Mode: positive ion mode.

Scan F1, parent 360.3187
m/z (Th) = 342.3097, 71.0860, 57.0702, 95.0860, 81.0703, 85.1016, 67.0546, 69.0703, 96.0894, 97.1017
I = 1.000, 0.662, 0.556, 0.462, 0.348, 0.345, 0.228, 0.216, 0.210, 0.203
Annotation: The ion is C21H43O4+. What was isolated is the M+1 isotope of that ion. RT 11.1 min. Collision energy 35.

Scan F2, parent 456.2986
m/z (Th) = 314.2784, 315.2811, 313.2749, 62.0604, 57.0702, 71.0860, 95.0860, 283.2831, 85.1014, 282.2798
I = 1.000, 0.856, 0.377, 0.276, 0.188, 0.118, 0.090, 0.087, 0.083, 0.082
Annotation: Mass differences fit C2H8NO4P to 315.2811. By mass alone: 95.0860 C7H11+, 85.1014 C6H13+, 71.0860 C5H11+, 62.0604 C2H8NO+, 57.0702 C4H9+. RT 11.1 min. Collision energy 35.

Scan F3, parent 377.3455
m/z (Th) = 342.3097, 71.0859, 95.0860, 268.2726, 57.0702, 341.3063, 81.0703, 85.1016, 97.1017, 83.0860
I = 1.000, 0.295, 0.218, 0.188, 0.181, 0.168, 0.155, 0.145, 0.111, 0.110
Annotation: The ion is C21H46NO4+. What was isolated is the M+1 isotope of that ion. RT 11.1 min. Collision energy 35.

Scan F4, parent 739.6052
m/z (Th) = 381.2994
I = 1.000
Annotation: Likely the lipid MG 18:0 (C21H42O4, [2M+Na]+). This ion alone may not settle the call. RT 11.1 min. Collision energy 35.
Assigned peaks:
- m/z 381.2994 C21H42NaO4+

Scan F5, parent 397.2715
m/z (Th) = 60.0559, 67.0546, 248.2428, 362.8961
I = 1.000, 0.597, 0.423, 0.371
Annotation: The ion is C21H42KO4+. This ion alone may not settle the call. RT 11.1 min. Collision energy 35.

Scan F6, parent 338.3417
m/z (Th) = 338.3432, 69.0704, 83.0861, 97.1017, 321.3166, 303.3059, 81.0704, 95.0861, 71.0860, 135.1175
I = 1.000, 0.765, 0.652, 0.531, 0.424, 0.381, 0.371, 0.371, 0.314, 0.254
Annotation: C22H44NO+; most likely C22H43NO as [M+H]+. No structure assigned. RT 11.1 min. Collision energy 35.
Assigned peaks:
- m/z 338.3432 precursor
- m/z 321.3166 C22H41O+ loss of NH3
- m/z 303.3059 C22H39+ loss of H2O + NH3
- m/z 135.1175 C10H15+
- m/z 97.1017 C7H13+
- m/z 95.0861 C7H11+
- m/z 83.0861 C6H11+
- m/z 81.0704 C6H9+
- m/z 71.0860 C5H11+
- m/z 69.0704 C5H9+

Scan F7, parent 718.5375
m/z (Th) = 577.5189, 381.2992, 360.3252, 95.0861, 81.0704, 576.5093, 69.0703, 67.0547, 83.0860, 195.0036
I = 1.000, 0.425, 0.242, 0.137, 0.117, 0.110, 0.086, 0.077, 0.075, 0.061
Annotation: The ion is C39H77NO8P+. The spectrum may be mixed. RT 11.1 min. Collision energy 35.

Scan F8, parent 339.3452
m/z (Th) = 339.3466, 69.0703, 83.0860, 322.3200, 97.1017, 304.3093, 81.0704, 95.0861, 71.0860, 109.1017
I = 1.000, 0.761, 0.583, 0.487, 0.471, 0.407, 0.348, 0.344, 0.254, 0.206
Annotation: Tentatively the lipid FA 22:1 amide (C22H43NO, [M+H]+). What was isolated is the M+1 isotope of that ion. RT 11.1 min. Collision energy 35.

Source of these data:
Sample origin: Vibrio cholerae
Acquired on: Thermo Fusion Orbitrap
Strain: N16961 background
Material: bacterial cells
Method: rp pos
Run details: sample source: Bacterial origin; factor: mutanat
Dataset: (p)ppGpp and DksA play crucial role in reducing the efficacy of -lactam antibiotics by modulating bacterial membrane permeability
